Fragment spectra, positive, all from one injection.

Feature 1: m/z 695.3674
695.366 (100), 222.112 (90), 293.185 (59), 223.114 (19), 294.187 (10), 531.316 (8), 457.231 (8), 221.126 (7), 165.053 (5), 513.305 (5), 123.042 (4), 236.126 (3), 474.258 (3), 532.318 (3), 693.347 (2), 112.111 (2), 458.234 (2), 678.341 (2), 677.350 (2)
Formula candidates: C34H55N4O9S+ 0.10. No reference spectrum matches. tR 2.7 min.

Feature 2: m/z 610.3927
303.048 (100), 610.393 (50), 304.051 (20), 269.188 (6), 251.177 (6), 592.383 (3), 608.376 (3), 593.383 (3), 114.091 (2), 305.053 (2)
Formula candidates: C33H56NO9+ 0.86. The first would be C33H55NO9 as [M+H]+. If C33H56NO9+: peaks explained: 303.048 C15H11O7+, 269.188 C19H25O+, 251.177 C19H23+. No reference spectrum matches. tR 2.9 min.

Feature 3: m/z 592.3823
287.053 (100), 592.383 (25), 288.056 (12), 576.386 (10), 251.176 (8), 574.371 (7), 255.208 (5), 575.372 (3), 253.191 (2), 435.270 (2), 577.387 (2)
Best ion formula, uncertain: C33H54NO8+. Class: Steroids and steroid derivatives. tR 3.0 min.
Fragment ions: 251.176 = C19H23+; 255.208 = C19H27+; 287.053 = C15H11O6+; 574.371 = C33H52NO7+ loss of H2O; 592.383 = precursor

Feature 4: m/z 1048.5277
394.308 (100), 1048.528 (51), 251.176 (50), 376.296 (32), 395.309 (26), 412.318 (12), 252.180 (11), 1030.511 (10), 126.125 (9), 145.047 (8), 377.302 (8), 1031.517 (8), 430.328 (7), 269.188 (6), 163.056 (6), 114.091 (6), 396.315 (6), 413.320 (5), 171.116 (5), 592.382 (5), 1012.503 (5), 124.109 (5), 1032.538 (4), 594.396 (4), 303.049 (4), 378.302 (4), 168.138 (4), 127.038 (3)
C50H82NO22+; most likely C50H81NO22 as [M+H]+. No structure assigned. Class: Steroids and steroid derivatives. tR 3.0 min.
Fragment ions: 114.091 = C6H12NO+; 126.125 = C8H16N+; 171.116 = C13H15+; 251.176 = C19H23+; 269.188 = C19H25O+; 376.296 = C27H38N+; 394.308 = C27H40NO+; 412.318 = C27H42NO2+; 430.328 = C27H44NO3+; 592.382 = C33H54NO8+; 1012.503 = C50H78NO20+ loss of 2 H2O; 1030.511 = C50H80NO21+ loss of H2O; 1048.528 = precursor

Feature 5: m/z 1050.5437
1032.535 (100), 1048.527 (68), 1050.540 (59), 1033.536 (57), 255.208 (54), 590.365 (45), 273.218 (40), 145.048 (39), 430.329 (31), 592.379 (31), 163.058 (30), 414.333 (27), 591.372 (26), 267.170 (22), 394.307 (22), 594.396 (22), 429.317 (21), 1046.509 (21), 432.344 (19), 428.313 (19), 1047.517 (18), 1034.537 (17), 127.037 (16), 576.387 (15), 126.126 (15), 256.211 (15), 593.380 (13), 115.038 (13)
C50H84NO22+; most likely C50H83NO22 as [M+H]+. No structure assigned. tR 3.0 min.
Ranked candidates for C50H83NO22 [M+H]+: CC1CNC2(OC3CC4C5CCC6CC(OC7OC(CO)C(OC8OC(CO)C(O)C(OC9OCC(O)C(O)C9O)C8OC8OC(CO)C(O)C(O)C8O)C(O)C7O)CCC6(C)C5CCC4(C)C3C2C)C(O)C1 (in silico): 4%; CC1CCC2(NC1)OC1CC3C4CCC5CC(OC6OC(CO)C(OC7OC(CO)C(O)C(OC8OCC(O)C(O)C8O)C7OC7OC(CO)C(O)C(O)C7O)C(O)C6O)C(O)CC5(C)C4CCC3(C)C1C2C (in silico): 4%; Lycoperoside H, CC1CNC2C(C)C3C(CC4C5CCC6CC(OC7OC(CO)C(OC8OC(CO)C(O)C(OC9OCC(O)C(O)C9O)C8OC8OC(CO)C(O)C(O)C8O)C(O)C7O)CCC6(C)C5CCC43C)OC2(O)C1: 4%; not listed: 88%
Fragment ions: 115.038 = C5H7O3+; 126.126 = C8H16N+; 127.037 = C6H7O3+; 145.048 = C6H9O4+; 163.058 = C6H11O5+; 255.208 = C19H27+; 267.170 = C19H23O+; 273.218 = C19H29O+; 394.307 = C27H40NO+; 414.333 = C27H44NO2+; 428.313 = C27H42NO3+; 429.317 = C24H45O6+; 430.329 = C27H44NO3+; 432.344 = C27H46NO3+; 592.379 = C33H54NO8+; 594.396 = C33H56NO8+; 1032.535 = C50H82NO21+ loss of H2O; 1050.540 = precursor

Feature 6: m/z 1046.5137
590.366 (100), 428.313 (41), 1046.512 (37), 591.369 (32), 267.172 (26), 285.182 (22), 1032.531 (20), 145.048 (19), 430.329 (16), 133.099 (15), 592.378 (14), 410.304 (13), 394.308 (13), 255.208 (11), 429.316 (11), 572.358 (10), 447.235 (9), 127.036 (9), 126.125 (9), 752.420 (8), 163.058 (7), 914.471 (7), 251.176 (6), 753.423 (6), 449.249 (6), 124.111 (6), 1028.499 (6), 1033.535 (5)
C50H80NO22+; most likely C50H79NO22 as [M+H]+. No structure assigned. Class: Steroids and steroid derivatives. tR 3.0 min.
Fragment ions: 124.111 = C8H14N+; 126.125 = C8H16N+; 133.099 = C10H13+; 145.048 = C6H9O4+; 163.058 = C6H11O5+; 251.176 = C19H23+; 255.208 = C19H27+; 267.172 = C19H23O+; 285.182 = C19H25O2+; 394.308 = C27H40NO+; 410.304 = C27H40NO2+; 428.313 = C27H42NO3+; 430.329 = C27H44NO3+; 447.235 = C25H35O7+; 449.249 = C25H37O7+; 592.378 = C33H54NO8+; 753.423 = C36H65O16+; 914.471 = C45H72NO18+ loss of C5H8O4; 1028.499 = C50H78NO21+ loss of H2O; 1046.512 = precursor

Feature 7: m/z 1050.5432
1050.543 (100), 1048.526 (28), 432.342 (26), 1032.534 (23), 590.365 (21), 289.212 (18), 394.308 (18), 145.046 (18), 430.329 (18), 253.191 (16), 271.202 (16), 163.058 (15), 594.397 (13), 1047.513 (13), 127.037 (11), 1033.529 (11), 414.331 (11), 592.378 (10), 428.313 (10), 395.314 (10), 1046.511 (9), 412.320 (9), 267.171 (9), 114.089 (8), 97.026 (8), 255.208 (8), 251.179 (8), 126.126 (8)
C50H84NO22+; most likely C50H83NO22 as [M+H]+. No structure assigned. tR 3.1 min.
Ranked candidates for C50H83NO22 [M+H]+: Lycoperoside H, CC1CNC2C(C)C3C(CC4C5CCC6CC(OC7OC(CO)C(OC8OC(CO)C(O)C(OC9OCC(O)C(O)C9O)C8OC8OC(CO)C(O)C(O)C8O)C(O)C7O)CCC6(C)C5CCC43C)OC2(O)C1: 13%; CC1CCC2(NC1)OC1CC3C4CCC5CC(OC6OC(CO)C(OC7OC(CO)C(O)C(OC8OCC(O)C(O)C8O)C7OC7OC(CO)C(O)C(O)C7O)C(O)C6O)C(O)CC5(C)C4CCC3(C)C1C2C (in silico): 6%; CC1CCC2(NC1)OC1CC3C4CC(O)C5CC(OC6OC(CO)C(OC7OC(CO)C(O)C(OC8OCC(O)C(O)C8O)C7OC7OC(CO)C(O)C(O)C7O)C(O)C6O)CCC5(C)C4CCC3(C)C1C2C (in silico): 4%; CC1CNC2(OC3CC4C5CCC6CC(OC7OC(CO)C(OC8OC(CO)C(O)C(OC9OCC(O)C(O)C9O)C8OC8OC(CO)C(O)C(O)C8O)C(O)C7O)CCC6(C)C5CCC4(C)C3C2C)C(O)C1 (in silico): 3%; not listed: 74%
Fragment ions: 97.026 = C5H5O2+; 126.126 = C8H16N+; 127.037 = C6H7O3+; 163.058 = C6H11O5+; 251.179 = C19H23+; 253.191 = C19H25+; 255.208 = C19H27+; 267.171 = C19H23O+; 271.202 = C19H27O+; 289.212 = C19H29O2+; 394.308 = C27H40NO+; 395.314 = C24H43O4+; 412.320 = C27H42NO2+; 414.331 = C27H44NO2+; 428.313 = C27H42NO3+; 430.329 = C27H44NO3+; 432.342 = C27H46NO3+; 592.378 = C33H54NO8+; 594.397 = C33H56NO8+; 1032.534 = C50H82NO21+ loss of H2O; 1050.543 = precursor

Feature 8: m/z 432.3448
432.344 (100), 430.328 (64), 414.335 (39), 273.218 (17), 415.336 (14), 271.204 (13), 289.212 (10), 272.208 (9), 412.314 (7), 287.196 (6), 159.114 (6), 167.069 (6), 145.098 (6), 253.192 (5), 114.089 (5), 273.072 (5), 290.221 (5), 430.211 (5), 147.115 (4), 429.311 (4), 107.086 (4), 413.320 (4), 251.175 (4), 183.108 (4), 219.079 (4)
Ion formula C27H46NO3+; adduct and structure open. tR 3.1 min.

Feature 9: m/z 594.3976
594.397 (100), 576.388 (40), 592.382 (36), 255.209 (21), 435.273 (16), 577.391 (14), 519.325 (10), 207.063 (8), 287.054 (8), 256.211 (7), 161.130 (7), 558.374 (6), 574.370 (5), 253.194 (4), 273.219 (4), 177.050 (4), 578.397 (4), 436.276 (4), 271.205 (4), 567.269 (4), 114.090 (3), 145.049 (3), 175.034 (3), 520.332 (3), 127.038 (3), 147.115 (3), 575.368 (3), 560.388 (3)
C33H56NO8+; most likely C33H55NO8 as [M+H]+. No structure assigned. Class: Steroids and steroid derivatives. A better scan would help confirm this. tR 3.2 min.
Ranked candidates for C33H55NO8 [M+H]+: CC1CNC2(OC3CC4C5CCC6CC(OC7OC(CO)C(O)C(O)C7O)CCC6(C)C5CCC4(C)C3C2C)C(O)C1 (in silico): 16%; not listed: 84%
Fragment ions: 114.090 = C6H12NO+; 127.038 = C6H7O3+; 145.049 = C6H9O4+; 147.115 = C11H15+; 207.063 = C11H11O4+; 253.194 = C19H25+; 255.209 = C19H27+; 271.205 = C19H27O+; 273.219 = C19H29O+; 287.054 = C15H11O6+; 435.273 = C25H39O6+ loss of C8H17NO2; 519.325 = C30H47O7+ loss of C3H9NO; 558.374 = C33H52NO6+ loss of 2 H2O; 576.388 = C33H54NO7+ loss of H2O; 594.397 = precursor

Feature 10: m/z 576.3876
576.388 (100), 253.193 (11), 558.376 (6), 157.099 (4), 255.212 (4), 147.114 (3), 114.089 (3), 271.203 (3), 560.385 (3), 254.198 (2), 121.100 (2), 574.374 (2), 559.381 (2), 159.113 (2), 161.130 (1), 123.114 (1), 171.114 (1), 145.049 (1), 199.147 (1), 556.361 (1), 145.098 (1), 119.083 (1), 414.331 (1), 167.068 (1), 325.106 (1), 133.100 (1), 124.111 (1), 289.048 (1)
Tentatively 3beta-{O-glucopyranosyloxy}-22alphaN-spirosol-5-ene, CC1CCC2(NC1)OC1CC3C4CC=C5CC(OC6OC(CO)C(O)C(O)C6O)CCC5(C)C4CCC3(C)C1C2C or a related isomer (C33H53NO7, [M+H]+). Class: Steroids and steroid derivatives. tR 3.2 min.
Ranked candidates for C33H53NO7 [M+H]+: 3beta-{O-glucopyranosyloxy}-22alphaN-spirosol-5-ene, CC1CCC2(NC1)OC1CC3C4CC=C5CC(OC6OC(CO)C(O)C(O)C6O)CCC5(C)C4CCC3(C)C1C2C: 53%; not listed: 47%
Fragment ions: 114.089 = C6H12NO+; 121.100 = C9H13+; 123.114 = C9H15+; 124.111 = C8H14N+; 133.100 = C10H13+; 145.049 = C6H9O4+; 147.114 = C11H15+; 157.099 = C12H13+; 161.130 = C12H17+; 167.068 = C9H11O3+; 171.114 = C13H15+; 199.147 = C15H19+; 253.193 = C19H25+; 271.203 = C19H27O+; 414.331 = C27H44NO2+ loss of C6H10O5; 558.376 = C33H52NO6+ loss of H2O; 576.388 = precursor

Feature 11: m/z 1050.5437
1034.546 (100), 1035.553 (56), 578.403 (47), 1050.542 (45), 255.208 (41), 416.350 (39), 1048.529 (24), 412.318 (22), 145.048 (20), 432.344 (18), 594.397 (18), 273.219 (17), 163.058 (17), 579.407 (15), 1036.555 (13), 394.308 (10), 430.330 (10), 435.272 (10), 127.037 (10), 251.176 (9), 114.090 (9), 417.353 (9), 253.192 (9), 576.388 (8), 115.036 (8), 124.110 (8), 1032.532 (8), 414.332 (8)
C50H84NO22+; most likely C50H83NO22 as [M+H]+. No structure assigned. Class: Steroids and steroid derivatives. tR 3.2 min.
Ranked candidates for C50H83NO22 [M+H]+: CC1CCC2(NC1)OC1CC3C4CCC5CC(OC6OC(CO)C(OC7OC(CO)C(O)C(OC8OC(O)C(O)C(O)C8O)C7OC7OC(CO)C(O)C(O)C7O)C(O)C6O)CCC5(C)C4CCC3(C)C1C2C (in silico): 11%; CC1CCC2(CC3OC4C5CCC6CC(OC7OC(CO)C(OC8C(CO)OC(O)C(OOC9OC(CO)C(O)C(O)C9O)C8OC8CC(O)C(O)C(O)O8)C(O)C7O)CCC6(C)C5CCC4(C)C3C2C)NC1: 9%; Lycoperoside H, CC1CNC2C(C)C3C(CC4C5CCC6CC(OC7OC(CO)C(OC8OC(CO)C(O)C(OC9OCC(O)C(O)C9O)C8OC8OC(CO)C(O)C(O)C8O)C(O)C7O)CCC6(C)C5CCC43C)OC2(O)C1: 6%; not listed: 74%
Fragment ions: 114.090 = C6H12NO+; 124.110 = C8H14N+; 127.037 = C6H7O3+; 145.048 = C6H9O4+; 163.058 = C6H11O5+; 251.176 = C19H23+; 253.192 = C19H25+; 255.208 = C19H27+; 273.219 = C19H29O+; 394.308 = C27H40NO+; 412.318 = C27H42NO2+; 414.332 = C27H44NO2+; 416.350 = C27H46NO2+; 430.330 = C27H44NO3+; 432.344 = C27H46NO3+; 435.272 = C25H39O6+; 578.403 = C33H56NO7+; 594.397 = C33H56NO8+; 1032.532 = C50H82NO21+ loss of H2O; 1050.542 = precursor

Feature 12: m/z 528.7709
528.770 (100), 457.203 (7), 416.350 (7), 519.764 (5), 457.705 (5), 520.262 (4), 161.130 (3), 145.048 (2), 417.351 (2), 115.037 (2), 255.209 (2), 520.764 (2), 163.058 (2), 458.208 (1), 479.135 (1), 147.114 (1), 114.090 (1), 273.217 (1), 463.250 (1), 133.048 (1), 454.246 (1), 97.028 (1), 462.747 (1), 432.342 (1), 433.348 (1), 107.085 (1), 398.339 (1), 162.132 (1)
Small ions: 107.085 C8H11+, 97.028 C5H5O2+. No confident formula. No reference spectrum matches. tR 3.2 min.

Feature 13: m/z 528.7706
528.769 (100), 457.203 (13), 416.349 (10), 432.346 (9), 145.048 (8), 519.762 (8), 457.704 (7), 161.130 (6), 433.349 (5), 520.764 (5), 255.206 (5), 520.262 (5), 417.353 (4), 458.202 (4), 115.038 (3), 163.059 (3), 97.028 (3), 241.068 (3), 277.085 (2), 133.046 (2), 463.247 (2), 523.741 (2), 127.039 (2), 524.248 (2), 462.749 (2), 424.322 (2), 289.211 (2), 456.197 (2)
Small ions: 115.038 C5H7O3+. No confident formula. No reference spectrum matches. tR 3.2 min.

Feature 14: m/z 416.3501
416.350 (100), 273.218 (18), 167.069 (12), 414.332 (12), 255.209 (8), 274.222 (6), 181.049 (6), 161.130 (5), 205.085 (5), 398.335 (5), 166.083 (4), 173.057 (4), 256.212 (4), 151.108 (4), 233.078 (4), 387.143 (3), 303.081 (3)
Ion formula C27H46NO2+; adduct and structure open. May be an in-source fragment. tR 3.2 min.

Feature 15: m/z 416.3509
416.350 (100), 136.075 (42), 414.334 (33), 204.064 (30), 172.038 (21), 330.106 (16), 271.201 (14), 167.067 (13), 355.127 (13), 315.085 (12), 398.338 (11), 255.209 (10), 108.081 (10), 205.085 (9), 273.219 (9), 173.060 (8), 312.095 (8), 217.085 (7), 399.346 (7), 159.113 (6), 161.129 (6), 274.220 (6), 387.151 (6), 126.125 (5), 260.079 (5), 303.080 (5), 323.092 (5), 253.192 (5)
Likely Tomatidine, CC1CCC2(NC1)OC1CC3C4CCC5CC(O)CCC5(C)C4CCC3(C)C1C2C or a close isomer (C27H45NO2, [M+H]+). tR 3.3 min.

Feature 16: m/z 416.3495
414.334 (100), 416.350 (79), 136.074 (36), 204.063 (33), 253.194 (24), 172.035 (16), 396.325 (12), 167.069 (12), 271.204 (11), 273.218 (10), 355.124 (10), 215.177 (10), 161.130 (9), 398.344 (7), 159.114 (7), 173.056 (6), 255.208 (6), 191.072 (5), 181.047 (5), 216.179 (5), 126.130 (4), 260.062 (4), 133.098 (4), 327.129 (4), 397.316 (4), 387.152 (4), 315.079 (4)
Best ion formula, uncertain: C27H46NO2+. A better scan would help confirm this. tR 3.3 min.

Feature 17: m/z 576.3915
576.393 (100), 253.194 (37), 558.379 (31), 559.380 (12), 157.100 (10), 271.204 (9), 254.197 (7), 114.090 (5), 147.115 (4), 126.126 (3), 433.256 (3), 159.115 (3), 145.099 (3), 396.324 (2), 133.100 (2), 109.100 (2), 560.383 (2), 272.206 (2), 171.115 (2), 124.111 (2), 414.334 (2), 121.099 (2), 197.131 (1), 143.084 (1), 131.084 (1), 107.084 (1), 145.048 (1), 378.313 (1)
Neutral losses: H2O to 558.379. Small ions: 157.100 C12H13+, 133.100 C10H13+, 126.126 C8H16N+. No confident formula. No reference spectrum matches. tR 3.4 min.

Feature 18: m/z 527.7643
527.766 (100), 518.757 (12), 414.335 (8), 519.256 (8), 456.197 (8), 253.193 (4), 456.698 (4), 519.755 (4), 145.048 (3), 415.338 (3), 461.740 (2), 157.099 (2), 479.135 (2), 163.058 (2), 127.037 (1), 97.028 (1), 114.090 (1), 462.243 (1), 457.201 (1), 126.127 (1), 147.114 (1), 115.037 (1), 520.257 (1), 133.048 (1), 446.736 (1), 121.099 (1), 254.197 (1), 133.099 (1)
Small ions: 126.127 C8H16N+. No confident formula. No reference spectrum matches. tR 3.4 min.

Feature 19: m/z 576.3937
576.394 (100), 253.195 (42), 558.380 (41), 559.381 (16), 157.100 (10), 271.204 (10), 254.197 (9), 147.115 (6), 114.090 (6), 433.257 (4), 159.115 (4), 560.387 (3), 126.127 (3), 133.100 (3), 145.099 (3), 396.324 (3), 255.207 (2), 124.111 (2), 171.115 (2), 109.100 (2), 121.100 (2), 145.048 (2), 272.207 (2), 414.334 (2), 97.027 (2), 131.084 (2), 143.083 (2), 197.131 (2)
Neutral losses: H2O to 558.380. Small ions: 157.100 C12H13+, 133.100 C10H13+, 126.127 C8H16N+, 124.111 C8H14N+, 121.100 C9H13+, 109.100 C8H13+. No confident formula. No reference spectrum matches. tR 3.4 min.

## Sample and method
Organism or sample type: Solanum lycopersicum
Acquired on: maXis
This injection: method: maXis QTOF, C18, positive mode; material: petiole
Title: 3D Nightshade MaXis
